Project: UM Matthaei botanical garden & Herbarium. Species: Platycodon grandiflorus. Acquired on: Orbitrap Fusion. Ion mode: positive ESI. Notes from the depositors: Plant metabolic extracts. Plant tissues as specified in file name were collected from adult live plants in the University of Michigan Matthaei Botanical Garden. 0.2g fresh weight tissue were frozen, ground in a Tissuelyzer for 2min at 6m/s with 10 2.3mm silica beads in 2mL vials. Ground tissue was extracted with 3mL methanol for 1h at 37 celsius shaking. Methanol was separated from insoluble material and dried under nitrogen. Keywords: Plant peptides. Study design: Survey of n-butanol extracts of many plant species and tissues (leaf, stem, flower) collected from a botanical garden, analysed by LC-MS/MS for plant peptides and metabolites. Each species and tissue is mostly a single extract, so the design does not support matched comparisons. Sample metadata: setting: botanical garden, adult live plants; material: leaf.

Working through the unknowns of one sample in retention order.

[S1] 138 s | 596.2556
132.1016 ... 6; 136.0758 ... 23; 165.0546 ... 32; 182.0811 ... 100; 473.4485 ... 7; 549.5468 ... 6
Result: Formula candidates: C25H42NO15+ (82% of fragment height). Under C25H42NO15+: peaks explained: 182.0811 C9H12NO3+, 165.0546 C9H9O3+.

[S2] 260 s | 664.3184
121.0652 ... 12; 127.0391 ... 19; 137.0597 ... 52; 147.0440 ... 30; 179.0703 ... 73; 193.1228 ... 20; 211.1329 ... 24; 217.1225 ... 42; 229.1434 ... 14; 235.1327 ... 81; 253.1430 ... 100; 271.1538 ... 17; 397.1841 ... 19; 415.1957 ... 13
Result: Formula candidates: C30H50NO15+ (100% of fragment height). Top candidate: [M+NH4]+ of C30H46O15. Under C30H50NO15+: fragments: 415.1957 C20H31O9+, 397.1841 C20H29O8+, 271.1538 C14H23O5+, 253.1430 C14H21O4+, 235.1327 C14H19O3+, 229.1434 C12H21O4+, 217.1225 C14H17O2+, 211.1329 C12H19O3+, 193.1228 C12H17O2+, 179.0703 C10H11O3+, 147.0440 C9H7O2+, 137.0597 C8H9O2+, 127.0391 C6H7O3+, 121.0652 C8H9O+.

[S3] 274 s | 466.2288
95.0496 ... 12 [C6H7O+]; 143.0702 ... 61 [C7H11O3+]; 163.1118 ... 10 [C11H15O+]; 173.0958 ... 9 [C12H13O+]; 181.1223 ... 28 [C11H17O2+]; 191.1062 ... 16 [C12H15O2+]; 199.1327 ... 18 [C11H19O3+]; 205.1224 ... 31 [C13H17O2+]; 209.1172 ... 30 [C12H17O3+]; 215.1067 ... 12 [C14H15O2+]; 233.1162 ... 32 [C14H17O3+]; 251.1277 ... 66 [C14H19O4+]; 269.1382 ... 100 [C14H21O5+]; 287.1478 ... 35 [C14H23O6+]
Result: Ion C20H36NO11+, likely [M+NH4]+ of C20H32O11; structure open.

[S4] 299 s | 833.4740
85.0290 ... 57 [C4H5O2+]; 95.0860 ... 38 [C7H11+]; 109.1015 ... 37 [C8H13+]; 111.1171 ... 34 [C8H15+]; 123.1170 ... 28 [C9H15+]; 125.1326 ... 30 [C9H17+]; 127.0390 ... 30 [C6H7O3+]; 137.1326 ... 40 [C10H17+]; 145.0495 ... 100 [C6H9O4+]; 151.1480 ... 36 [C11H19+]; 163.0600 ... 60 [C6H11O5+]; 275.2735 ... 40 [C20H35+]; 293.2838 ... 89 [C20H37O+]; 325.1123 ... 56 [C12H21O10+]
Result: Ion C38H73O19+, likely [M+H]+ of C38H72O19; structure open. This scan alone may not settle the call.

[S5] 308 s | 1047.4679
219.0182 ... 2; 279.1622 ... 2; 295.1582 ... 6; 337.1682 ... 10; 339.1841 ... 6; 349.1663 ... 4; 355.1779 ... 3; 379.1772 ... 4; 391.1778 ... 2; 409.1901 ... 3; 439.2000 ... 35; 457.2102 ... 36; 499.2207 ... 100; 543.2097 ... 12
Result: Ion formula probably C47H76NaO24+. Another ion of the same compound would help confirm this.

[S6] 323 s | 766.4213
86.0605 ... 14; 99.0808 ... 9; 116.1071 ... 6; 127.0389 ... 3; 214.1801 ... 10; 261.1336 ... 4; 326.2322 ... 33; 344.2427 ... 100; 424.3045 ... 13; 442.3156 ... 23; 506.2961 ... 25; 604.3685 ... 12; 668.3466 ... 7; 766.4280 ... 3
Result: Precursor loses C6H10O5 to 604.3685, C12H20O10 to 442.3156. By mass alone: 116.1071 C6H14NO+, 99.0808 C6H11O+, 86.0605 C4H8NO+.

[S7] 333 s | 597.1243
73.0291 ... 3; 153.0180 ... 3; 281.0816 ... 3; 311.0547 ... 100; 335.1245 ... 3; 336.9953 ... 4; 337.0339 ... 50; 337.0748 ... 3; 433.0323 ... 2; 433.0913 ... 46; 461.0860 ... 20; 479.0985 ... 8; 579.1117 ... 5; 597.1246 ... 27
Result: Formula candidates: C27H26NaO14+ (88% of fragment height).

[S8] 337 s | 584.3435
82.9190 ... 4; 85.0289 ... 6 [C4H5O2+]; 142.1225 ... 78; 254.1753 ... 11 [C14H24NO3+]; 304.1740 ... 5 [C14H26NO6+]; 324.2171 ... 19 [C18H30NO4+]; 335.1403 ... 7; 335.1741 ... 6; 396.9146 ... 4; 422.2898 ... 12 [C24H40NO5+]; 431.7571 ... 4; 486.2693 ... 100 [C24H40NO9+ (C6H10O lost)]; 549.3847 ... 4; 584.3439 ... 12 [precursor]
Result: Ion formula probably C30H50NO10+. This scan alone may not settle the call.

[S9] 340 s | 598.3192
85.0655 ... 4 [C5H9O+]; 155.1062 ... 6 [C9H15O2+]; 239.1638 ... 49 [C14H23O3+]; 257.1747 ... 21 [C14H25O4+]; 312.0580 ... 3 [C9H14NO11+]; 335.1395 ... 7; 335.1770 ... 5; 371.2959 ... 3 [C25H39O2+]; 398.2156 ... 18 [C20H32NO7+]; 434.0912 ... 6; 462.0897 ... 8; 500.2494 ... 12 [C24H38NO10+ (C6H10O lost)]; 536.3204 ... 3 [C29H46NO8+ (CH2O3 lost)]; 598.3188 ... 100 [precursor]
Result: Ion formula probably C30H48NO11+. This scan alone may not settle the call.

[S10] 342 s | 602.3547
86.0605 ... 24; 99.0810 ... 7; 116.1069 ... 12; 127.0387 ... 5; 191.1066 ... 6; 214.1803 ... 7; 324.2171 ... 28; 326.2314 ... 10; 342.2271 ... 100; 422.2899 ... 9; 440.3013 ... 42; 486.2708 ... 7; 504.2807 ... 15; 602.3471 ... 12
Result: Precursor loses C6H10O5 to 440.3013. Formula candidates: C30H52NO11+ (87% of fragment height). Under C30H52NO11+: main product ions: 504.2807 C24H42NO10+, 486.2708 C24H40NO9+, 440.3013 C24H42NO6+, 422.2899 C24H40NO5+, 342.2271 C18H32NO5+, 326.2314 C18H32NO4+, 324.2171 C18H30NO4+, 214.1803 C12H24NO2+, 191.1066 C12H15O2+, 127.0387 C6H7O3+, 99.0810 C6H11O+.

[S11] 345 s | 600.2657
83.0496 ... 100 [C5H7O+]; 91.0548 ... 8 [C7H7+]; 117.0702 ... 6 [C9H9+]; 129.0696 ... 15 [C10H9+]; 141.0697 ... 6 [C11H9+]; 143.0853 ... 7 [C11H11+]; 155.0853 ... 7 [C12H11+]; 156.0935 ... 6; 157.1011 ... 8 [C12H13+]; 165.0704 ... 6 [C13H9+]; 181.1012 ... 6 [C14H13+]; 199.1114 ... 8 [C14H15O+]; 299.1635 ... 40 [C19H23O3+]; 331.1019 ... 8 [C14H19O9+]
Result: Ion C28H42NO13+, likely [M+NH4]+ of C28H38O13; structure open.

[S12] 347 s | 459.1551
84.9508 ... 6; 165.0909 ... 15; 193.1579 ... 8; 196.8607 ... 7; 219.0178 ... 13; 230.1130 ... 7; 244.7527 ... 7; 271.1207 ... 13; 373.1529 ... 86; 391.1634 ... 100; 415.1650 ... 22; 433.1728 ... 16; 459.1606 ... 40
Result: Precursor loses CO2 to 415.1650, C3H2O3 to 373.1529. Formula candidates: C26H23N2O6+ (73% of fragment height).

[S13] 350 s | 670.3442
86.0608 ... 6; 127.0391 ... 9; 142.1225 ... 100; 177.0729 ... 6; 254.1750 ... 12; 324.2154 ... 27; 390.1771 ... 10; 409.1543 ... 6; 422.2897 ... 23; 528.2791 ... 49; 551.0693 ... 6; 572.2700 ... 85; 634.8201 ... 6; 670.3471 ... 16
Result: By mass alone: 127.0391 C6H7O3+, 86.0608 C4H8NO+.

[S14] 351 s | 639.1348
110.0494 ... 5; 129.0536 ... 7; 257.0459 ... 10 [C14H9O5+]; 286.0466 ... 100 [C15H10O6+•]; 287.0540 ... 14; 316.2334 ... 6; 335.1647 ... 23 [C22H23O3+]; 335.2202 ... 10; 419.0771 ... 12 [C23H15O8+]; 465.0807 ... 61; 593.1295 ... 10 [C28H26NaO13+ (CH2O2 lost)]; 639.1320 ... 100 [precursor]
Result: Ion C29H28NaO15+, likely [M+Na]+ of C29H28O15; structure open. This scan alone may not settle the call.

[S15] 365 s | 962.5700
69.0342 ... 4 [C4H5O+]; 71.0498 ... 3; 85.0289 ... 65 [C4H5O2+]; 97.0288 ... 15 [C5H5O2+]; 109.0291 ... 4 [C6H5O2+]; 115.0756 ... 21 [C6H11O2+]; 127.0391 ... 33 [C6H7O3+]; 145.0495 ... 100 [C6H9O4+]; 163.0599 ... 43 [C6H11O5+]; 271.0814 ... 4; 289.0922 ... 4 [C12H17O8+]; 325.1131 ... 28 [C12H21O10+]; 423.3613 ... 8 [C30H47O+]; 441.3706 ... 6 [C30H49O2+]
Result: Ion C48H84NO18+, likely [M+NH4]+ of C48H80O18; structure open.

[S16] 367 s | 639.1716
161.0600 ... 13 [C10H9O2+]; 162.0681 ... 24 [C10H10O2+•]; 192.0776 ... 49 [C11H12O3+•]; 193.0858 ... 24 [C11H13O3+]; 209.0815 ... 17 [C11H13O4+]; 286.0472 ... 19 [C15H10O6+•]; 287.0546 ... 19 [C15H11O6+]; 323.0547 ... 17 [C18H11O6+]; 445.0929 ... 21 [C25H17O8+]; 477.1182 ... 77 [C26H21O9+]; 495.1270 ... 45 [C26H23O10+]; 577.1712 ... 39 [C31H29O11+ (CH2O3 lost)]; 621.1631 ... 31 [C32H29O13+ (H2O lost)]; 639.1704 ... 100 [precursor]
Result: Ion formula probably C32H31O14+.

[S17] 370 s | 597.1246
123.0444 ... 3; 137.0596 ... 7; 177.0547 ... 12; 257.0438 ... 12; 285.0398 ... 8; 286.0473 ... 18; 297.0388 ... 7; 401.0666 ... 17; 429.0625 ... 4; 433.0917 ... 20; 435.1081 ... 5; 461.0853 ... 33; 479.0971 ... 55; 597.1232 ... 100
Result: Formula candidates: C29H25O14+ (87% of fragment height). Top candidate: [M+H]+ of C29H24O14. Under C29H25O14+: assigned ions: 479.0971 C25H19O10+, 461.0853 C25H17O9+, 435.1081 C24H19O8+, 433.0917 C24H17O8+, 429.0625 C24H13O8+, 401.0666 C23H13O7+, 297.0388 C16H9O6+, 285.0398 C15H9O6+, 257.0438 C14H9O5+, 177.0547 C10H9O3+, 137.0596 C8H9O2+, 123.0444 C7H7O2+.

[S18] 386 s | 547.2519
82.8744 ... 7; 82.9171 ... 7; 103.8785 ... 5; 164.8246 ... 6; 213.9005 ... 7; 247.8039 ... 7; 295.9015 ... 7; 299.1944 ... 8; 335.1845 ... 17; 335.2249 ... 11; 461.2491 ... 14 [C24H38NaO7+ (C3H2O3 lost)]; 503.2620 ... 69 [C26H40NaO8+ (CO2 lost)]; 528.7185 ... 6; 547.2500 ... 100 [precursor]
Result: Ion formula probably C27H40NaO10+.

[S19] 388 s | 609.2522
55.0203 ... 3; 82.9128 ... 4; 335.1680 ... 6 [C13H28NaO8+]; 335.2080 ... 17 [C16H31O7+]; 335.2715 ... 5; 347.0949 ... 29 [C12H20NaO10+]; 365.1061 ... 20; 485.1270 ... 16; 533.0372 ... 5; 609.2502 ... 100 [precursor]
Result: Ion formula probably C28H42NaO13+.

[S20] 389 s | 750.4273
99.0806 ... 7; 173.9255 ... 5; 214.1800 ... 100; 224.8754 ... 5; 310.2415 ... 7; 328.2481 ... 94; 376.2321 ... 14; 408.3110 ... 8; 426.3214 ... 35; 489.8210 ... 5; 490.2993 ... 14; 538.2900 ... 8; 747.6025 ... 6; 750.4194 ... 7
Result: Precursor loses C12H20O10 to 426.3214. By mass alone: 99.0806 C6H11O+.

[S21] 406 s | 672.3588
86.0605 ... 28; 99.0807 ... 8 [C6H11O+]; 116.1073 ... 9; 193.1220 ... 5 [C12H17O2+]; 214.1798 ... 14 [C12H24NO2+]; 326.2321 ... 100 [C18H32NO4+]; 335.1854 ... 6 [C19H27O5+]; 335.2233 ... 12 [C20H31O4+]; 406.2946 ... 8 [C24H40NO4+]; 424.3046 ... 21 [C24H42NO5+]; 462.2341 ... 9 [C21H36NO10+]; 530.2957 ... 7 [C26H44NO10+]; 574.2841 ... 43 [C27H44NO12+ (C6H10O lost)]; 672.3556 ... 13 [precursor]
Result: Ion formula probably C33H54NO13+. This scan alone may not settle the call.
